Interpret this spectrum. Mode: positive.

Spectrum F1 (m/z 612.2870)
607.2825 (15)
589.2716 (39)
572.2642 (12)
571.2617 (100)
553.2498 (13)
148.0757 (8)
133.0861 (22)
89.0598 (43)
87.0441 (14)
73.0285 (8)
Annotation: By mass alone: 89.0598 C4H9O2+, 87.0441 C4H7O2+, 73.0285 C3H5O2+. tR 264 s.

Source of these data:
Species: Homo sapiens
Instrument: Q Exactive
Study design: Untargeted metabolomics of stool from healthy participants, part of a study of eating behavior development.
Sample metadata: extract: ethanol-water (9:1); clinical group: healthy; method: C18 RP-UHPLC, Q Exactive, positive mode; material: stool
Project: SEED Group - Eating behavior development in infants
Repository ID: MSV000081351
